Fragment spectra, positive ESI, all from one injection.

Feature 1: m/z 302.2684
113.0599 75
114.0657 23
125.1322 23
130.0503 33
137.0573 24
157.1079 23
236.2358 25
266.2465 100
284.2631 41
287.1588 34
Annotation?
Tentative composition C17H36NO3+. Much of the strong signal is not assigned to this ion. Retention time: 273 s.

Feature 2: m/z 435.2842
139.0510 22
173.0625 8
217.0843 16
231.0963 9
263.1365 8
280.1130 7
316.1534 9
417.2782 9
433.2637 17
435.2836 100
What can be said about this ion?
Unassigned. Retention time: 290 s.

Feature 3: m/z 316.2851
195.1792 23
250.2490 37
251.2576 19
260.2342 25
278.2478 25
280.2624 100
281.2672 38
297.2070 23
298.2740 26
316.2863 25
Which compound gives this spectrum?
Tentative composition C18H38NO3+. Retention time: 288 s.

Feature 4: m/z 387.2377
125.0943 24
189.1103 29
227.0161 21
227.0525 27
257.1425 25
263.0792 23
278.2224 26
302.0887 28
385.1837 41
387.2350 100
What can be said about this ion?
Ion formula C20H35O7+; adduct and structure open. Another ion of the same compound would help confirm this. Much of the strong signal is not assigned to this ion. Retention time: 250 s.

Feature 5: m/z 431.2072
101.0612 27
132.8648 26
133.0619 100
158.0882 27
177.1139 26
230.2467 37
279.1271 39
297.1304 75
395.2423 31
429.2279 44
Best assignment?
Ion formula C24H31O7+; adduct and structure open. A better scan would help confirm this. Much of the strong signal is not assigned to this ion. Retention time: 298 s.

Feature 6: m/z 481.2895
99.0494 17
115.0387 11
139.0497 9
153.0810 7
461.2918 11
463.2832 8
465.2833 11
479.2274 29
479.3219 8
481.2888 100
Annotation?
Neutral losses: H2O to 463.2832. Retention time: 270 s.

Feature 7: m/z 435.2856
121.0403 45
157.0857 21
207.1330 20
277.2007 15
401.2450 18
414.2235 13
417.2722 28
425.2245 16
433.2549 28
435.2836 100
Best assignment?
Neutral losses: H2O to 417.2722. Retention time: 316 s.

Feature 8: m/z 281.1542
107.0484 23 C7H7O+ (C12H14O lost)
117.0703 25 C9H9+ (C10H12O2 lost)
123.0430 19 C7H7O2+ (C12H14 lost)
171.1149 19 C13H15+ (C6H6O2 lost)
187.1144 28
199.0746 30 C13H11O2+ (C6H10 lost)
211.0747 69 C14H11O2+ (C5H10 lost)
225.0893 20 C15H13O2+ (C4H8 lost)
263.1446 18 C19H19O+ (H2O lost)
281.1512 100 C19H21O2+ (precursor)
Identity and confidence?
Tentative composition C19H21O2+. Retention time: 273 s.
Possible structures for C19H20O2 [M+H]+ (probability): 4-O-Methylhonokiol, C=CCc1ccc(O)c(-c2ccc(OC)c(CC=C)c2)c1 (0.31); Oc1ccc2cc1Oc1ccc(cc1)CC=CCCCC2 (0.04); not listed (0.65)

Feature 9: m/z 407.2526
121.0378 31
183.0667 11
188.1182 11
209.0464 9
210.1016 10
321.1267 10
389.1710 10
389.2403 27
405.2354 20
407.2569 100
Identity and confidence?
Neutral losses: H2O to 389.2403. Retention time: 291 s.

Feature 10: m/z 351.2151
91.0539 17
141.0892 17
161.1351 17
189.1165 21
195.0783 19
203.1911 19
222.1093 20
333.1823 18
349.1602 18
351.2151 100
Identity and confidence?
Tentative composition C20H31O5+. A better scan would help confirm this. Much of the strong signal is not assigned to this ion. Retention time: 270 s.

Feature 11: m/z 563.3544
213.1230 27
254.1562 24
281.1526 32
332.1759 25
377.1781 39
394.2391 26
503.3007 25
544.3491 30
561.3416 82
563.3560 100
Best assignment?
Ranked ion formulas (unconfirmed): C27H51N2O10+ (85% of fragment height). Retention time: 308 s.

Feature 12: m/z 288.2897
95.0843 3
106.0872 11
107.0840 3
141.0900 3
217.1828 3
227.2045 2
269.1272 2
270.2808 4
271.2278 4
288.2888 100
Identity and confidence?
Tentative composition C17H38NO2+. Retention time: 290 s.

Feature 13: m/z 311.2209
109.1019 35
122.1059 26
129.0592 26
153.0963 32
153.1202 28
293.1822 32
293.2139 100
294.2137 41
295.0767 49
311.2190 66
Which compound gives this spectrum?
Tentative composition C18H31O4+. Much of the strong signal is not assigned to this ion. Retention time: 264 s.

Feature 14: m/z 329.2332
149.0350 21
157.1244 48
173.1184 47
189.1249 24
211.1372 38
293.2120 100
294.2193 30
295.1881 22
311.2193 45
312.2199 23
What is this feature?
Tentative composition C18H33O5+. A better scan would help confirm this. Much of the strong signal is not assigned to this ion. Retention time: 264 s.

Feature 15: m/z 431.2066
105.0698 7 C8H9+
107.0863 7 C8H11+
129.0521 7
133.0649 100 C9H9O+
133.0992 7
134.0689 12
279.1242 8 C15H19O5+ (C9H12O2 lost)
297.1327 42 C15H21O6+ (C9H10O lost)
298.1343 21
299.1378 7
Best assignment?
Tentative composition C24H31O7+. Retention time: 296 s.

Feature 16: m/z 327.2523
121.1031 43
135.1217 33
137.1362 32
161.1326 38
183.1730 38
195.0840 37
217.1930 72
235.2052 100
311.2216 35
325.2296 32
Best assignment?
Tentative composition C19H35O4+. Much of the strong signal is not assigned to this ion. Retention time: 314 s.

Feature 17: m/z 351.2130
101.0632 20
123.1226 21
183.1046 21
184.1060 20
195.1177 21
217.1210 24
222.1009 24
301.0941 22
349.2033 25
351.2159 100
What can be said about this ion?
Tentative composition C20H31O5+. A better scan would help confirm this. Much of the strong signal is not assigned to this ion. Retention time: 269 s.

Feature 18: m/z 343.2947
152.0863 8
178.0700 8
227.0896 8
240.2309 100 C15H30NO+ (C4H9NO2 lost)
241.2346 15
247.1074 8
262.1835 8
279.2079 10
309.2019 9
343.2944 18 C19H39N2O3+ (precursor)
What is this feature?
Tentative composition C19H39N2O3+. Likely class: Carboxylic acids and derivatives. Retention time: 286 s.

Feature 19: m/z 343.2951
109.1049 7
162.1018 6
183.1768 7
198.0878 8
223.1428 7
226.0917 7
240.2305 100 C15H30NO+ (C4H9NO2 lost)
241.2344 42
252.0963 7
343.2913 12
Identity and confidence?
Tentative composition C19H39N2O3+. Likely class: Carboxylic acids and derivatives. Retention time: 285 s.

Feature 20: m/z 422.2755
125.0948 18 C8H13O+
171.1016 22 C9H15O3+
189.1119 23 C9H17O4+
217.1441 46 C11H21O4+
227.1263 42 C12H19O4+ (C8H21NO4 lost)
245.1387 87 C12H21O5+ (C8H19NO3 lost)
263.0780 17
369.2285 33 C20H33O6+ (2 H2O + NH3 lost)
387.2365 100 C20H35O7+ (H2O + NH3 lost)
388.2398 45
Identity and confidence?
Tentative composition C20H40NO8+. Retention time: 248 s.

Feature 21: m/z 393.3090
126.1012 19
156.0766 15
167.1023 20
213.0563 15
268.2620 45 C17H34NO+ (C4H8NNaO2 lost)
290.2429 25 C17H33NNaO+ (C4H9NO2 lost)
335.3051 36
391.2141 18
391.2624 15
393.3090 100 C21H42N2NaO3+ (precursor)
What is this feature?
[M+Na]+ of C21H42N2O3; a weak lead is Myristamidopropyl betaine, CCCCCCCCCCCCCC(=O)NCCC[N+](C)(C)CC(=O)[O-] or something close to it. A better scan would help confirm this. Retention time: 314 s.
Possible structures for C21H42N2O3 [M+Na]+ (probability): Myristamidopropyl betaine, CCCCCCCCCCCCCC(=O)NCCC[N+](C)(C)CC(=O)[O-] (0.70); not listed (0.30)

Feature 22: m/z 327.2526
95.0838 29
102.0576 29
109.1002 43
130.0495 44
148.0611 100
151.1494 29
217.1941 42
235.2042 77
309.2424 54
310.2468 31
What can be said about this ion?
Tentative composition C19H35O4+. Much of the strong signal is not assigned to this ion. Retention time: 313 s.

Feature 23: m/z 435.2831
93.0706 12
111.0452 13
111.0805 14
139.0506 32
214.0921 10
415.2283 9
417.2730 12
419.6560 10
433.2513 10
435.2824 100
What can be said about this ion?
Neutral losses: H2O to 417.2730. By mass alone: 93.0706 C7H9+. Retention time: 312 s.

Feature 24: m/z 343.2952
183.1730 4 C12H23O+ (C7H16N2O2 lost)
207.0555 3
240.2318 100 C15H30NO+ (C4H9NO2 lost)
241.2364 18
259.0431 3
281.1735 3
322.1405 3
325.2043 3
341.2085 6
343.2961 17 C19H39N2O3+ (precursor)
Which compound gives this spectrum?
Ion formula C19H39N2O3+; adduct and structure open. A better scan would help confirm this. Retention time: 283 s.

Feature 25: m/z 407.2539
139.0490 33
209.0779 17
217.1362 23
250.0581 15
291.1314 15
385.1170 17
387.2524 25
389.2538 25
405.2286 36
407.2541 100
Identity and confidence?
Tentative composition C20H37O8+. The selected precursor is its M+2 isotope peak. Retention time: 255 s.

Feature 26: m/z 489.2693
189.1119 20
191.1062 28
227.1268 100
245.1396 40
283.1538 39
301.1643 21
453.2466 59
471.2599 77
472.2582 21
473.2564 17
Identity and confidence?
Ranked ion formulas (unconfirmed): C25H37N4O6+ (88% of fragment height). Neutral losses: H2O to 471.2599, 2 H2O to 453.2466. Retention time: 262 s.

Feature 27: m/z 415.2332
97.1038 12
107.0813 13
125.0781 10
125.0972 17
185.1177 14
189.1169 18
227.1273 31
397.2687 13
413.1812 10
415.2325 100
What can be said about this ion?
Ion formula C21H35O8+; adduct and structure open. A better scan would help confirm this. Retention time: 258 s.

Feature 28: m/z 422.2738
189.1138 48 C9H17O4+
217.1407 67
227.1252 84
237.1079 41
245.1358 55
250.0520 42
264.1389 59 C12H20F2NO3+ (C9H18O2 lost)
387.2392 100
405.2452 49 C21H35F2O5+ (NH3 lost)
420.2417 56
What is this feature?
Tentative composition C21H38F2NO5+. A better scan would help confirm this. Retention time: 252 s.

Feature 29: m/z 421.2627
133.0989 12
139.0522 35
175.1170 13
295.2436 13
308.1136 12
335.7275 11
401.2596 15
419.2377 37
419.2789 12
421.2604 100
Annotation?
Neutral losses: HF to 401.2596. Retention time: 288 s.

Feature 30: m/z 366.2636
156.0764 6
210.1174 12
212.1250 8
224.1234 5
280.1898 5 C16H26NO3+ (C5H10O lost)
348.2550 100 C21H34NO3+ (H2O lost)
349.2598 12
350.2574 5
351.2655 6
366.2625 58 C21H36NO4+ (precursor)
What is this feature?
Tentative composition C21H36NO4+. Retention time: 298 s.

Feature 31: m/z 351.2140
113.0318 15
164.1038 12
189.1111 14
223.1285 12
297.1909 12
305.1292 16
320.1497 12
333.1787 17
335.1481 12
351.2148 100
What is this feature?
Tentative composition C20H31O5+. A better scan would help confirm this. Retention time: 265 s.

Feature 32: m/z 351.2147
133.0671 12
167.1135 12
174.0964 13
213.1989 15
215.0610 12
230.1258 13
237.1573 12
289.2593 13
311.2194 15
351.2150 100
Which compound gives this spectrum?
Tentative composition C20H31O5+. A better scan would help confirm this. Much of the strong signal is not assigned to this ion. Retention time: 264 s.

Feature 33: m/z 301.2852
125.0945 6 C8H13O+ (C9H24N2O lost)
137.0707 5
141.0890 6
183.1735 6 C12H23O+ (C5H14N2O lost)
240.2322 100 C15H30NO+ (C2H7NO lost)
241.2337 16
252.1155 7
254.2513 8
265.0781 6
301.2870 51 C17H37N2O2+ (precursor)
Identity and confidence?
Likely formula C17H36N2O2 ([M+H]+, ion C17H37N2O2+). Retention time: 282 s.
Possible structures for C17H36N2O2 [M+H]+ (probability): lauramidopropyl dimethylamine oxide, CCCCCCCCCCCC(=O)NCCC[N+](C)(C)[O-] (0.45); N-[3-(2-hydroxyethylamino)propyl]dodecanamide, CCCCCCCCCCCC(=O)NCCCNCCO (0.04); N-[3-(1-hydroxyethylamino)propyl]dodecanamide, CCCCCCCCCCCC(=O)NCCCNC(C)O (0.03); not listed (0.48)

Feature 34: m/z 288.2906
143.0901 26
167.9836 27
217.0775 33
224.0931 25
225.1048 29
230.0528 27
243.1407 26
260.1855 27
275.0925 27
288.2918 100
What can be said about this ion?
Tentative composition C17H38NO2+. A better scan would help confirm this. Much of the strong signal is not assigned to this ion. Retention time: 299 s.

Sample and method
Sample origin: Homo sapiens
Mass spectrometer: maXis
Preparation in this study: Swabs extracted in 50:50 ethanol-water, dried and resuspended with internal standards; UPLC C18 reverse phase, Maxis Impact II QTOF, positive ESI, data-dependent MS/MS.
This injection: time: Week 8; material: skin swab, upper back; clinical group: healthy; method: reverse phase C18, positive ESI, Maxis Impact II
Project: Lululemon clothes study
Keywords: clothes, beauty
MassIVE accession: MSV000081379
